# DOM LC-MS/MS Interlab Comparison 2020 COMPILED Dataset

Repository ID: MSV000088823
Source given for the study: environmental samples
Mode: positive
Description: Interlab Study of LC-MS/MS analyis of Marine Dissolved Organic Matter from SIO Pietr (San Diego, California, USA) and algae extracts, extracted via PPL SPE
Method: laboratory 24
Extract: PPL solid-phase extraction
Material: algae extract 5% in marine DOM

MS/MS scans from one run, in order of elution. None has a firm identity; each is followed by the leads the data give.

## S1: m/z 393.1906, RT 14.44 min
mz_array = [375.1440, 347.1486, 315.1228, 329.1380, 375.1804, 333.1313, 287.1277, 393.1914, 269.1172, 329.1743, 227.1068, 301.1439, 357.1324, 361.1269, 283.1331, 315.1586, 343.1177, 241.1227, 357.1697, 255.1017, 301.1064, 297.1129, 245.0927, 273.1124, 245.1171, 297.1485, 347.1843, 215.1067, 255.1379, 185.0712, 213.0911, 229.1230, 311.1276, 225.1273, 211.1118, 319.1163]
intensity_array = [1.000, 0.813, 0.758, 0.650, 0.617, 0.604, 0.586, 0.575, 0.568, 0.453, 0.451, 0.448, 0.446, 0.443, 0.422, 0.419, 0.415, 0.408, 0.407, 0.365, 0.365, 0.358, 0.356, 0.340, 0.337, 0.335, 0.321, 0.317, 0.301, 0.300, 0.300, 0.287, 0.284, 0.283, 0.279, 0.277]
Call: Ion formula C21H29O7+; adduct and structure open. Confidence 0.98.
Peak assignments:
  211.1118 = C15H15O+
  213.0911 = C14H13O2+
  215.1067 = C14H15O2+
  225.1273 = C16H17O+
  227.1068 = C15H15O2+
  229.1230 = C15H17O2+
  241.1227 = C16H17O2+
  245.1171 = C15H17O3+
  255.1379 = C17H19O2+
  273.1124 = C16H17O4+
  283.1331 = C18H19O3+
  287.1277 = C17H19O4+
  297.1129 = C18H17O4+ (loss of C3H12O3)
  297.1485 = C19H21O3+ (loss of C2H8O4)
  301.1439 = C18H21O4+ (loss of C3H8O3)
  311.1276 = C19H19O4+ (loss of C2H10O3)
  315.1228 = C18H19O5+ (loss of C3H10O2)
  315.1586 = C19H23O4+ (loss of C2H6O3)
  329.1380 = C19H21O5+ (loss of C2H8O2)
  329.1743 = C20H25O4+ (loss of CH2O2 + H2O)
  347.1486 = C19H23O6+ (loss of C2H6O)
  357.1697 = C21H25O5+ (loss of 2 H2O)
  375.1804 = C21H27O6+ (loss of H2O)
  393.1914 = C21H29O7+ precursor

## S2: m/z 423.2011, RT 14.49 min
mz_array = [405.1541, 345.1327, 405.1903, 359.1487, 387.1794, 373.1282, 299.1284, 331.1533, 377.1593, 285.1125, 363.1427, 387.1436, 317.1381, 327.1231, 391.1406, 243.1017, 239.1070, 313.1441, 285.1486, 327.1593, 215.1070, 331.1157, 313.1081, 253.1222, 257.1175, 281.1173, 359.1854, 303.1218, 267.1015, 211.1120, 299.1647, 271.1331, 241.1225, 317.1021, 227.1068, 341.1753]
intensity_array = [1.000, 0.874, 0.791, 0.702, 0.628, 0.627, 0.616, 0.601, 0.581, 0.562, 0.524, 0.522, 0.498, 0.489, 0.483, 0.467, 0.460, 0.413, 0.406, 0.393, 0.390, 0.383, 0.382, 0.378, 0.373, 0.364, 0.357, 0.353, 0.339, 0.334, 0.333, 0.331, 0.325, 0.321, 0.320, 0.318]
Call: Likely formula C22H30O8 ([M+H]+, ion C22H31O8+). Confidence 0.93.
Peak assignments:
  211.1120 = C15H15O+
  215.1070 = C14H15O2+
  227.1068 = C15H15O2+
  241.1225 = C16H17O2+
  243.1017 = C15H15O3+
  257.1175 = C16H17O3+
  271.1331 = C17H19O3+
  285.1486 = C18H21O3+
  299.1647 = C19H23O3+
  313.1441 = C19H21O4+
  317.1381 = C18H21O5+
  327.1231 = C19H19O5+ (loss of C3H12O3)
  327.1593 = C20H23O4+ (loss of C2H8O4)
  331.1533 = C19H23O5+ (loss of C3H8O3)
  341.1753 = C21H25O4+ (loss of CH6O4)
  345.1327 = C19H21O6+ (loss of C3H10O2)
  359.1487 = C20H23O6+ (loss of C2H8O2)
  359.1854 = C21H27O5+ (loss of CH2O2 + H2O)
  377.1593 = C20H25O7+ (loss of C2H6O)
  387.1794 = C22H27O6+ (loss of 2 H2O)
  405.1903 = C22H29O7+ (loss of H2O)

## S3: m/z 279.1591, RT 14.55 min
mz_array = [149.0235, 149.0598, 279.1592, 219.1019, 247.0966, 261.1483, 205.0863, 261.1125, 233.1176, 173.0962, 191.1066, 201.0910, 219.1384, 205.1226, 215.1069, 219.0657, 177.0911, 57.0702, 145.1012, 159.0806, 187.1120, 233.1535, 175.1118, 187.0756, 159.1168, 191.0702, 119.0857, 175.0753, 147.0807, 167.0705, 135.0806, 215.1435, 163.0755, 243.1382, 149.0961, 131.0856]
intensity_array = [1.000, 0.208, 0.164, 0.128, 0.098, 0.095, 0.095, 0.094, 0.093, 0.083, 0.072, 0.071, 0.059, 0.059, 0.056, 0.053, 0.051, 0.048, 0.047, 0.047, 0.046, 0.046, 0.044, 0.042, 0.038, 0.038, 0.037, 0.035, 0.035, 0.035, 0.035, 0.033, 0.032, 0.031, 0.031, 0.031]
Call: Likely formula C16H22O4 ([M+H]+, ion C16H23O4+). Confidence 1.00.
Possible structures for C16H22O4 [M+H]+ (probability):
  Dibutyl phthalate, CCCCOC(=O)c1ccccc1C(=O)OCCCC 0.30
  Diisobutyl phthalate, CC(C)COC(=O)c1ccccc1C(=O)OCC(C)C 0.13
  di-sec-butyl phthalate, CCC(C)OC(=O)c1ccccc1C(=O)OC(C)CC 0.05
  Octyl hydrogen phthalate, CCCCCCCCOC(=O)c1ccccc1C(=O)O 0.04
  MEHP, CCCCC(CC)COC(=O)c1ccccc1C(=O)O 0.03
  none of these 0.45
Peak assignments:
  57.0702 = C4H9+
  145.1012 = C11H13+
  149.0235 = C8H5O3+
  149.0598 = C9H9O2+
  159.0806 = C11H11O+
  173.0962 = C12H13O+
  175.1118 = C12H15O+
  177.0911 = C11H13O2+
  187.1120 = C13H15O+ (loss of C3H8O3)
  191.1066 = C12H15O2+ (loss of C4H8O2)
  201.0910 = C13H13O2+ (loss of C3H10O2)
  205.0863 = C12H13O3+ (loss of C4H10O)
  205.1226 = C13H17O2+ (loss of C3H6O2)
  215.1069 = C14H15O2+ (loss of C2H8O2)
  219.1019 = C13H15O3+ (loss of C3H8O)
  219.1384 = C14H19O2+ (loss of C2H4O2)
  233.1176 = C14H17O3+ (loss of C2H6O)
  233.1535 = C15H21O2+ (loss of CH2O2)
  261.1483 = C16H21O3+ (loss of H2O)
  279.1592 = C16H23O4+ precursor

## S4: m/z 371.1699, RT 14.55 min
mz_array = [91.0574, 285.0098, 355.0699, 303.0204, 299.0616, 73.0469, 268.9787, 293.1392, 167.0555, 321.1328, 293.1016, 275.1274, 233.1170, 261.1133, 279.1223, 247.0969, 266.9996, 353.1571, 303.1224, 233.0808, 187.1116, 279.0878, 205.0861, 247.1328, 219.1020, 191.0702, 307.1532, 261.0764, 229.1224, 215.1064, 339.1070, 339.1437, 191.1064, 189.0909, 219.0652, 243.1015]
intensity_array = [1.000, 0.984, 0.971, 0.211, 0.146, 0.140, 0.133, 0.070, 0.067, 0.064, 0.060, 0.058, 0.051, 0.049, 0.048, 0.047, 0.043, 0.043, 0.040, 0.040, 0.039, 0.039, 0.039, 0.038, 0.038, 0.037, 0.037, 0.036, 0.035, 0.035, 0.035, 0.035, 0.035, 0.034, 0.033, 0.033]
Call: Reads as siloxane background ion. Confidence 0.95.

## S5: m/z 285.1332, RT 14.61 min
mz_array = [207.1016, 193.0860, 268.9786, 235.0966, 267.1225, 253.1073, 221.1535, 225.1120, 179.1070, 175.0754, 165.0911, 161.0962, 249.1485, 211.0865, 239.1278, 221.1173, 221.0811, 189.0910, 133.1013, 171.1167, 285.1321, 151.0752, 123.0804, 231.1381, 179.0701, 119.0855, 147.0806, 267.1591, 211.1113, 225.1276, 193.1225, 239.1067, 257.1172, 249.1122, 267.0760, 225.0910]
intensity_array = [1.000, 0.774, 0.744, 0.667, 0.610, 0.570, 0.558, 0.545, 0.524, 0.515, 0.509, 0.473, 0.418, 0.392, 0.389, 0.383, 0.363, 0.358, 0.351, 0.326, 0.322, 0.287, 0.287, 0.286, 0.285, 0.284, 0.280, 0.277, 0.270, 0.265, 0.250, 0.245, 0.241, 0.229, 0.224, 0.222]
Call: Likely formula C14H20O6 ([M+H]+, ion C14H21O6+). Confidence 0.86.
Peak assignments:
  119.0855 = C9H11+
  123.0804 = C8H11O+
  133.1013 = C10H13+
  147.0806 = C10H11O+
  151.0752 = C9H11O2+
  161.0962 = C11H13O+
  165.0911 = C10H13O2+
  171.1167 = C13H15+
  175.0754 = C11H11O2+
  179.0701 = C10H11O3+
  179.1070 = C11H15O2+
  189.0910 = C12H13O2+ (loss of C2H8O4)
  193.0860 = C11H13O3+ (loss of C3H8O3)
  193.1225 = C12H17O2+ (loss of C2H4O4)
  207.1016 = C12H15O3+ (loss of C2H6O3)
  221.0811 = C12H13O4+ (loss of C2H8O2)
  221.1173 = C13H17O3+ (loss of CH2O2 + H2O)
  225.1120 = C12H17O4+ (loss of C2H4O2)
  235.0966 = C13H15O4+ (loss of CH6O2)
  239.1278 = C13H19O4+ (loss of CH2O2)
  249.1122 = C14H17O4+ (loss of 2 H2O)
  253.1073 = C13H17O5+ (loss of CH4O)
  267.1225 = C14H19O5+ (loss of H2O)
  285.1321 = C14H21O6+ precursor

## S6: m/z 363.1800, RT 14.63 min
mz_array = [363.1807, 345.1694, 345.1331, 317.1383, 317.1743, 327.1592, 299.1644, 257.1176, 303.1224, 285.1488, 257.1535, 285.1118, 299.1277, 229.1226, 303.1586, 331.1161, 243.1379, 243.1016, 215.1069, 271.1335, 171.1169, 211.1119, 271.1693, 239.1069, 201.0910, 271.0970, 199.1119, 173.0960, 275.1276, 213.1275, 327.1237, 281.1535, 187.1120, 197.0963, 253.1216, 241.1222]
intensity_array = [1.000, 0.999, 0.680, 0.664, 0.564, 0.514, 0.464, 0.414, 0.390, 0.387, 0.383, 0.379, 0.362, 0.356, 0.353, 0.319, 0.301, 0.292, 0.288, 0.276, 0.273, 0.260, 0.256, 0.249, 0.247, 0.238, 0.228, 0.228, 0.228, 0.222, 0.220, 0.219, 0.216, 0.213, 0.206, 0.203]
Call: Likely formula C20H26O6 ([M+H]+, ion C20H27O6+). Confidence 0.87.
Peak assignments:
  171.1169 = C13H15+
  173.0960 = C12H13O+
  187.1120 = C13H15O+
  197.0963 = C14H13O+
  199.1119 = C14H15O+
  201.0910 = C13H13O2+
  211.1119 = C15H15O+
  213.1275 = C15H17O+
  215.1069 = C14H15O2+
  229.1226 = C15H17O2+
  241.1222 = C16H17O2+
  243.1016 = C15H15O3+
  243.1379 = C16H19O2+
  253.1216 = C17H17O2+
  257.1176 = C16H17O3+
  257.1535 = C17H21O2+
  271.1335 = C17H19O3+ (loss of C3H8O3)
  271.1693 = C18H23O2+ (loss of C2H4O4)
  275.1276 = C16H19O4+ (loss of C4H8O2)
  281.1535 = C19H21O2+ (loss of CH6O4)
  285.1118 = C17H17O4+ (loss of C3H10O2)
  285.1488 = C18H21O3+ (loss of C2H6O3)
  299.1277 = C18H19O4+ (loss of C2H8O2)
  299.1644 = C19H23O3+ (loss of CH2O2 + H2O)
  303.1224 = C17H19O5+ (loss of C3H8O)
  303.1586 = C18H23O4+ (loss of C2H4O2)
  317.1383 = C18H21O5+ (loss of C2H6O)
  317.1743 = C19H25O4+ (loss of CH2O2)
  327.1592 = C20H23O4+ (loss of 2 H2O)
  345.1694 = C20H25O5+ (loss of H2O)
  363.1807 = C20H27O6+ precursor

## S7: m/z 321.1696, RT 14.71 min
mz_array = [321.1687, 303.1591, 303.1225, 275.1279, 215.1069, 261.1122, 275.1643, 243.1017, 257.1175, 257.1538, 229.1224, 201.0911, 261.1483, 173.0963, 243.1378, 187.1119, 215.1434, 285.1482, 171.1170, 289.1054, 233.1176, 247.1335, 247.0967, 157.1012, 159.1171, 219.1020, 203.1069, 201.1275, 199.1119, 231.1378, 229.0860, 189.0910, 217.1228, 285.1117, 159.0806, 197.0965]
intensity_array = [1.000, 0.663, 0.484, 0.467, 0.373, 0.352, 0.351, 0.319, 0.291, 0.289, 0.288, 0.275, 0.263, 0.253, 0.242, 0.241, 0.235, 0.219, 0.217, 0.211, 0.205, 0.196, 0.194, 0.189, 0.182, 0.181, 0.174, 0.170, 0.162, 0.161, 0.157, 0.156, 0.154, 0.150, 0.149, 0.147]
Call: Tentative composition C18H25O5+. A better scan would help confirm this. Confidence 0.74.
Peak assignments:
  157.1012 = C12H13+
  159.0806 = C11H11O+
  159.1171 = C12H15+
  171.1170 = C13H15+
  173.0963 = C12H13O+
  187.1119 = C13H15O+
  189.0910 = C12H13O2+
  199.1119 = C14H15O+
  201.0911 = C13H13O2+
  201.1275 = C14H17O+
  203.1069 = C13H15O2+
  215.1069 = C14H15O2+
  215.1434 = C15H19O+
  217.1228 = C14H17O2+
  219.1020 = C13H15O3+
  229.1224 = C15H17O2+ (loss of C3H8O3)
  231.1378 = C15H19O2+ (loss of C3H6O3)
  233.1176 = C14H17O3+ (loss of C4H8O2)
  243.1017 = C15H15O3+ (loss of C3H10O2)
  243.1378 = C16H19O2+ (loss of C2H6O3)
  247.0967 = C14H15O4+ (loss of C4H10O)
  247.1335 = C15H19O3+ (loss of C3H6O2)
  257.1175 = C16H17O3+ (loss of C2H8O2)
  257.1538 = C17H21O2+ (loss of CH2O2 + H2O)
  261.1122 = C15H17O4+ (loss of C3H8O)
  261.1483 = C16H21O3+ (loss of C2H4O2)
  275.1279 = C16H19O4+ (loss of C2H6O)
  275.1643 = C17H23O3+ (loss of CH2O2)
  285.1482 = C18H21O3+ (loss of 2 H2O)
  303.1591 = C18H23O4+ (loss of H2O)
  321.1687 = C18H25O5+ precursor

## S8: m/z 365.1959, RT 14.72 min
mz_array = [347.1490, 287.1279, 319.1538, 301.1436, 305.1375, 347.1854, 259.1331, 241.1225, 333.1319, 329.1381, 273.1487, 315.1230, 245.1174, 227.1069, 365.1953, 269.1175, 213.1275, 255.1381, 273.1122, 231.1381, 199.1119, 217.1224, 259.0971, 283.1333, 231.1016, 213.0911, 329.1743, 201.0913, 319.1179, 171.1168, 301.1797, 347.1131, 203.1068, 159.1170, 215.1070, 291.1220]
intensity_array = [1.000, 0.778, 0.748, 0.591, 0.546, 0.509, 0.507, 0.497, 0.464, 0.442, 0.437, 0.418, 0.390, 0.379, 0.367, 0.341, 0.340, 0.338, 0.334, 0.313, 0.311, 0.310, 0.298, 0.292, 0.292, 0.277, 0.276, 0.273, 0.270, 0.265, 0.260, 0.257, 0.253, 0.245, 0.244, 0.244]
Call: Ion formula C20H29O6+; adduct and structure open. Confidence 0.99.
Peak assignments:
  159.1170 = C12H15+
  171.1168 = C13H15+
  199.1119 = C14H15O+
  201.0913 = C13H13O2+
  203.1068 = C13H15O2+
  213.1275 = C15H17O+
  215.1070 = C14H15O2+
  217.1224 = C14H17O2+
  231.1016 = C14H15O3+
  231.1381 = C15H19O2+
  245.1174 = C15H17O3+
  255.1381 = C17H19O2+
  259.1331 = C16H19O3+
  269.1175 = C17H17O3+ (loss of C3H12O3)
  273.1487 = C17H21O3+ (loss of C3H8O3)
  283.1333 = C18H19O3+ (loss of C2H10O3)
  287.1279 = C17H19O4+ (loss of C3H10O2)
  291.1220 = C16H19O5+ (loss of C4H10O)
  301.1436 = C18H21O4+ (loss of C2H8O2)
  301.1797 = C19H25O3+ (loss of CH2O2 + H2O)
  319.1538 = C18H23O5+ (loss of C2H6O)
  329.1743 = C20H25O4+ (loss of 2 H2O)
  347.1854 = C20H27O5+ (loss of H2O)
  365.1953 = C20H29O6+ precursor

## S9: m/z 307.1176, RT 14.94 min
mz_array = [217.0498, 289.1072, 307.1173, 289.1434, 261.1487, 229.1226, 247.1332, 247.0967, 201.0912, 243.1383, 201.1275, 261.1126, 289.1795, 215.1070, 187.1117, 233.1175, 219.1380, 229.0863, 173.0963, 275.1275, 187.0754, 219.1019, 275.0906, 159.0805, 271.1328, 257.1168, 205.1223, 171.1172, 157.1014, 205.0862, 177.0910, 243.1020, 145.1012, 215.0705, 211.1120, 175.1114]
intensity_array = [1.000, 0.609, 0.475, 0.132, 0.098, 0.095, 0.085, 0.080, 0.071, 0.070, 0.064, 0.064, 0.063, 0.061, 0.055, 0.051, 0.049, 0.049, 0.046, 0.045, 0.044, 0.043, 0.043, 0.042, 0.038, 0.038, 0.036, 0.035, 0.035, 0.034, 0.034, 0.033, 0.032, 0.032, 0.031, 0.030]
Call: Ion formula C16H19O6+; adduct and structure open. A better scan would help confirm this. Confidence 0.97.
Peak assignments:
  159.0805 = C11H11O+
  173.0963 = C12H13O+
  187.0754 = C12H11O2+
  187.1117 = C13H15O+
  201.0912 = C13H13O2+
  201.1275 = C14H17O+
  215.1070 = C14H15O2+ (loss of C2H4O4)
  217.0498 = C12H9O4+ (loss of C4H10O2)
  219.1019 = C13H15O3+ (loss of C3H4O3)
  219.1380 = C14H19O2+ (loss of C2O4)
  229.0863 = C14H13O3+ (loss of C2H6O3)
  229.1226 = C15H17O2+ (loss of CH2O4)
  233.1175 = C14H17O3+ (loss of C2H2O3)
  247.0967 = C14H15O4+ (loss of C2H4O2)
  261.1126 = C15H17O4+ (loss of CH2O2)
  275.0906 = C15H15O5+ (loss of CH4O)
  289.1072 = C16H17O5+ (loss of H2O)
  307.1173 = C16H19O6+ precursor

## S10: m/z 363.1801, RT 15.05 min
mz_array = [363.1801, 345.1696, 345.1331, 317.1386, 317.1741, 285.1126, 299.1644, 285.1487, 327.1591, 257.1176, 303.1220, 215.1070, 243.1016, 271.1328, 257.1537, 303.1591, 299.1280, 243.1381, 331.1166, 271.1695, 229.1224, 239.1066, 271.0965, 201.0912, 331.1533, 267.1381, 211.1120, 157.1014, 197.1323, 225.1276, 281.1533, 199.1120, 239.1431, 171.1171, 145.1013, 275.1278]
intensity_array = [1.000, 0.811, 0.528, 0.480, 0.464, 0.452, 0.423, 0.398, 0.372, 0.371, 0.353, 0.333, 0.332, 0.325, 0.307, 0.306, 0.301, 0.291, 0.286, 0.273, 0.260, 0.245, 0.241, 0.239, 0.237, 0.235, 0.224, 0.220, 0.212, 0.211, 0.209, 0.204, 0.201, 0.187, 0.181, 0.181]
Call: Likely formula C20H26O6 ([M+H]+, ion C20H27O6+). Confidence 0.87.
Peak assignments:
  145.1013 = C11H13+
  157.1014 = C12H13+
  171.1171 = C13H15+
  197.1323 = C15H17+
  199.1120 = C14H15O+
  201.0912 = C13H13O2+
  211.1120 = C15H15O+
  215.1070 = C14H15O2+
  225.1276 = C16H17O+
  229.1224 = C15H17O2+
  239.1431 = C17H19O+
  243.1016 = C15H15O3+
  243.1381 = C16H19O2+
  257.1176 = C16H17O3+
  257.1537 = C17H21O2+
  267.1381 = C18H19O2+ (loss of C2H8O4)
  271.1328 = C17H19O3+ (loss of C3H8O3)
  271.1695 = C18H23O2+ (loss of C2H4O4)
  275.1278 = C16H19O4+ (loss of C4H8O2)
  281.1533 = C19H21O2+ (loss of CH6O4)
  285.1126 = C17H17O4+ (loss of C3H10O2)
  285.1487 = C18H21O3+ (loss of C2H6O3)
  299.1280 = C18H19O4+ (loss of C2H8O2)
  299.1644 = C19H23O3+ (loss of CH2O2 + H2O)
  303.1220 = C17H19O5+ (loss of C3H8O)
  303.1591 = C18H23O4+ (loss of C2H4O2)
  317.1386 = C18H21O5+ (loss of C2H6O)
  317.1741 = C19H25O4+ (loss of CH2O2)
  327.1591 = C20H23O4+ (loss of 2 H2O)
  331.1533 = C19H23O5+ (loss of CH4O)
  345.1696 = C20H25O5+ (loss of H2O)
  363.1801 = C20H27O6+ precursor

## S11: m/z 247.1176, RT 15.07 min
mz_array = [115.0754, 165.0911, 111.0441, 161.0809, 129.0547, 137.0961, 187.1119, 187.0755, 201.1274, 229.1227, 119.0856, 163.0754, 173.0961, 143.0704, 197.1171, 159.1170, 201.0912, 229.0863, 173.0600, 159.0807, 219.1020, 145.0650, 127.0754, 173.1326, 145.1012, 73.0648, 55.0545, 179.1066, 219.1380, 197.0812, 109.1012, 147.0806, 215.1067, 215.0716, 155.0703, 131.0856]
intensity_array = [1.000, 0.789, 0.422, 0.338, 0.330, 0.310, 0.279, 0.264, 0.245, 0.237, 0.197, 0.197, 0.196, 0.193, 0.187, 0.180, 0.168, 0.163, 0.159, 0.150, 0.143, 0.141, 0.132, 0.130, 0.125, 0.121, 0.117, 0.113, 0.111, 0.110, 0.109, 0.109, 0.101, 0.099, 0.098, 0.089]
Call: Likely formula C11H18O6 ([M+H]+, ion C11H19O6+). Confidence 0.87.
Peak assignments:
  55.0545 = C4H7+
  73.0648 = C4H9O+
  109.1012 = C8H13+
  111.0441 = C6H7O2+
  115.0754 = C6H11O2+
  119.0856 = C9H11+
  127.0754 = C7H11O2+
  129.0547 = C6H9O3+
  131.0856 = C10H11+
  137.0961 = C9H13O+
  143.0704 = C7H11O3+
  145.0650 = C10H9O+
  147.0806 = C10H11O+
  155.0703 = C8H11O3+ (loss of C3H8O3)
  161.0809 = C7H13O4+ (loss of C4H6O2)
  163.0754 = C10H11O2+ (loss of CH8O4)
  165.0911 = C10H13O2+ (loss of CH6O4)
  197.0812 = C10H13O4+ (loss of CH6O2)

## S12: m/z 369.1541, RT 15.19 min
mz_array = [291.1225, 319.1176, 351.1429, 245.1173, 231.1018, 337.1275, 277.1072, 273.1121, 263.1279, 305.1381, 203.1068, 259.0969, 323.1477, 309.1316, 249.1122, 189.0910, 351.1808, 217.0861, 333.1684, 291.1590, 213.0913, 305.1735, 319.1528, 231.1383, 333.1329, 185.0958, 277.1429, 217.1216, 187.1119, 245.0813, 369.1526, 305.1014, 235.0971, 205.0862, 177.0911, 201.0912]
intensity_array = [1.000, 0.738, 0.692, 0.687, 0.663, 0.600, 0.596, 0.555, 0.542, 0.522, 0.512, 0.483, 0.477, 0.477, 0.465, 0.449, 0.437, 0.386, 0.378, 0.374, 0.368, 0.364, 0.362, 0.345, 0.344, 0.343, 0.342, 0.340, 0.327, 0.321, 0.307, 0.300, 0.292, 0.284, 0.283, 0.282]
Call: Likely formula C18H24O8 ([M+H]+, ion C18H25O8+). Confidence 0.85.
Peak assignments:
  177.0911 = C11H13O2+
  185.0958 = C13H13O+
  187.1119 = C13H15O+
  189.0910 = C12H13O2+
  201.0912 = C13H13O2+
  203.1068 = C13H15O2+
  205.0862 = C12H13O3+
  217.0861 = C13H13O3+
  217.1216 = C14H17O2+
  231.1018 = C14H15O3+
  231.1383 = C15H19O2+
  235.0971 = C13H15O4+
  245.1173 = C15H17O3+
  249.1122 = C14H17O4+
  259.0969 = C15H15O4+
  263.1279 = C15H19O4+
  273.1121 = C16H17O4+ (loss of C2H8O4)
  277.1072 = C15H17O5+ (loss of C3H8O3)
  277.1429 = C16H21O4+ (loss of C2H4O4)
  291.1225 = C16H19O5+ (loss of C2H6O3)
  291.1590 = C17H23O4+ (loss of CH2O4)
  305.1014 = C16H17O6+ (loss of C2H8O2)
  305.1381 = C17H21O5+ (loss of CH2O2 + H2O)
  319.1176 = C17H19O6+ (loss of CH6O2)
  333.1329 = C18H21O6+ (loss of 2 H2O)
  337.1275 = C17H21O7+ (loss of CH4O)
  369.1526 = C18H25O8+ precursor

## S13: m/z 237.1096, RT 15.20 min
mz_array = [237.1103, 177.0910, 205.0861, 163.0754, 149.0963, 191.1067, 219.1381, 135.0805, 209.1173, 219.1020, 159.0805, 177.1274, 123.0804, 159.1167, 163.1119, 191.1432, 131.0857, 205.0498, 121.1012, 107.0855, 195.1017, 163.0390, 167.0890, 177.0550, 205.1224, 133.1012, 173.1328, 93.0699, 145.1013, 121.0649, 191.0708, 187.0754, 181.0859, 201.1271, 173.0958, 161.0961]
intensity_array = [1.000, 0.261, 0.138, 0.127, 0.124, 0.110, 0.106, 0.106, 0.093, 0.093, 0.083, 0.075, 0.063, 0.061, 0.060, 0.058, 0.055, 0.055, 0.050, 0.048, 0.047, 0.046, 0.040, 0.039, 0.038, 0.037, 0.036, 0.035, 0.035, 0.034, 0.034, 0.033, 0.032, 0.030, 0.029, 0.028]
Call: Likely formula C11H18O4 ([M+Na]+, ion C11H18NaO4+). This ion alone may not settle the call. Confidence 0.81.
Peak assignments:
  93.0699 = C7H9+
  107.0855 = C8H11+
  121.0649 = C8H9O+
  121.1012 = C9H13+
  123.0804 = C8H11O+
  131.0857 = C10H11+
  133.1012 = C10H13+
  135.0805 = C9H11O+
  145.1013 = C11H13+ (loss of H5NaO4)
  149.0963 = C10H13O+ (loss of CH5NaO3)
  159.0805 = C11H11O+ (loss of H7NaO3)
  161.0961 = C11H13O+ (loss of H5NaO3)
  163.0754 = C10H11O2+ (loss of CH7NaO2)
  163.1119 = C11H15O+ (loss of H3NaO3)
  177.0910 = C11H13O2+ (loss of H5NaO2)
  181.0859 = C10H13O3+ (loss of CH5NaO)
  195.1017 = C11H15O3+ (loss of H3NaO)
  237.1103 = C11H18NaO4+ precursor

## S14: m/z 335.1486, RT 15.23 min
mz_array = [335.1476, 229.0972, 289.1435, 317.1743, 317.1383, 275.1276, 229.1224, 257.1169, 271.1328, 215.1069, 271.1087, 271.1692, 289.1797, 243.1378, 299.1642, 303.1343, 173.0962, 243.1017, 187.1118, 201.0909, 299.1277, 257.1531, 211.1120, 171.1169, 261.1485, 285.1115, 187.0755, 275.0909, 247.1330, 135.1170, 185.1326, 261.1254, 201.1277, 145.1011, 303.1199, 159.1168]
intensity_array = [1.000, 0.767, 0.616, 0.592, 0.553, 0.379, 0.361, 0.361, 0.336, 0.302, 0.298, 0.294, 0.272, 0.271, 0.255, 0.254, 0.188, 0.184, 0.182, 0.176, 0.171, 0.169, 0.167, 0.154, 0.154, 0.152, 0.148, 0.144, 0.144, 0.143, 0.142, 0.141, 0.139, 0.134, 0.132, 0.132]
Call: Ion formula C18H23O6+; adduct and structure open. Confidence 0.99.
Peak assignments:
  135.1170 = C10H15+
  145.1011 = C11H13+
  159.1168 = C12H15+
  171.1169 = C13H15+
  173.0962 = C12H13O+
  185.1326 = C14H17+
  187.0755 = C12H11O2+
  187.1118 = C13H15O+
  201.0909 = C13H13O2+
  201.1277 = C14H17O+
  211.1120 = C15H15O+
  215.1069 = C14H15O2+
  229.1224 = C15H17O2+
  243.1017 = C15H15O3+ (loss of C3H8O3)
  243.1378 = C16H19O2+ (loss of C2H4O4)
  247.1330 = C15H19O3+ (loss of C3H4O3)
  257.1169 = C16H17O3+ (loss of C2H6O3)
  257.1531 = C17H21O2+ (loss of CH2O4)
  261.1485 = C16H21O3+ (loss of C2H2O3)
  271.1328 = C17H19O3+ (loss of CH2O2 + H2O)
  275.0909 = C15H15O5+ (loss of C3H8O)
  275.1276 = C16H19O4+ (loss of C2H4O2)
  285.1115 = C17H17O4+ (loss of CH6O2)
  289.1435 = C17H21O4+ (loss of CH2O2)
  299.1277 = C18H19O4+ (loss of 2 H2O)
  317.1383 = C18H21O5+ (loss of H2O)
  335.1476 = C18H23O6+ precursor

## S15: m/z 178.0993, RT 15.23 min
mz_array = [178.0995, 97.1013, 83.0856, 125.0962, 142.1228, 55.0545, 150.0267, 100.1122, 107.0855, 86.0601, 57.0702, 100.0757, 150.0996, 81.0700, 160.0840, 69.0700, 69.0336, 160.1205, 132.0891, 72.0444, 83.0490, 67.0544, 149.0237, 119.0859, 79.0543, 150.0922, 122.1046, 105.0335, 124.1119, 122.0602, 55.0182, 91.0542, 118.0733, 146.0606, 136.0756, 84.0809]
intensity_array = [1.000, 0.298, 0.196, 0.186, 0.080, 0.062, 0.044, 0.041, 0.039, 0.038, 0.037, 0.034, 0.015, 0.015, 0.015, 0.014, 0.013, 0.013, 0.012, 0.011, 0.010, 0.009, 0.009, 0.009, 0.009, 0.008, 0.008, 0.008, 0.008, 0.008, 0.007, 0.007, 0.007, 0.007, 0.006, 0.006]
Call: [M+H]+ of C8H16ClNO; best candidate, uncertain: 8-chlorooctanamide, NC(=O)CCCCCCCCl. Confidence 0.62.
Possible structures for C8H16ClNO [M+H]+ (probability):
  8-chlorooctanamide, NC(=O)CCCCCCCCl 0.62
  none of these 0.38
Peak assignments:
  55.0545 = C4H7+
  57.0702 = C4H9+
  69.0336 = C4H5O+
  69.0700 = C5H9+
  81.0700 = C6H9+ (loss of C2H8ClNO)
  83.0856 = C6H11+ (loss of C2H6ClNO)
  86.0601 = C4H8NO+ (loss of C4H9Cl)
  97.1013 = C7H13+ (loss of CH4ClNO)
  100.0757 = C5H10NO+ (loss of C3H7Cl)
  100.1122 = C6H14N+ (loss of C2H3ClO)
  142.1228 = C8H16NO+ (loss of HCl)
  178.0995 = C8H17ClNO+ precursor
